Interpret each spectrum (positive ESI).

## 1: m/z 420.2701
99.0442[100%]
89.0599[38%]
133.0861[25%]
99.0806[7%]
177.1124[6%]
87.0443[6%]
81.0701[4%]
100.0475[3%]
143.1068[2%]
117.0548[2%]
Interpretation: By mass alone: 133.0861 C6H13O3+, 99.0806 C6H11O+, 99.0442 C5H7O2+, 89.0599 C4H9O2+, 87.0443 C4H7O2+. Commonly read as 133.0861 (polyethylene glycol unit), 89.0599 (polyethylene glycol unit), though other structures fit. Formula candidates: C19H38N3O7+ 0.21. It comes off at 7.1 min.

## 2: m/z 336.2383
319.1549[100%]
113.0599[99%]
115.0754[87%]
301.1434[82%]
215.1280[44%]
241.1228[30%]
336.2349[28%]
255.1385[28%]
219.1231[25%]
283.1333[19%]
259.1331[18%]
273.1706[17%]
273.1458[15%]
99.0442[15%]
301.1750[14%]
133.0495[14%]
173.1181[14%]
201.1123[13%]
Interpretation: C16H34NO6+; most likely C16H30O6 as [M+NH4]+. No structure assigned. Much of the strong signal is not assigned to this ion. It comes off at 7.1 min.

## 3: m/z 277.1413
157.0498[100%] [C7H9O4+]
277.1413[94%] [C14H22NaO4+ precursor]
133.0496[16%] [C5H9O4+]
187.1331[15%] [C10H19O3+]
129.0183[10%] [C5H5O4+]
105.0183[9%] [C3H5O4+]
245.0773[4%]
115.0390[4%]
203.0918[3%]
105.0699[3%]
139.0025[3%]
149.0964[3%]
107.0856[3%]
131.0856[3%]
157.0149[2%]
135.1015[2%]
Interpretation: Best ion formula, uncertain: C14H22NaO4+. This ion alone may not settle the call. It comes off at 7.1 min.

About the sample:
Source given for the study: environmental samples
Acquired on: Q Exactive
This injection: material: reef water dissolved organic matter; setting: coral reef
Title: Moorea2021 Diel PearlJam Recharge
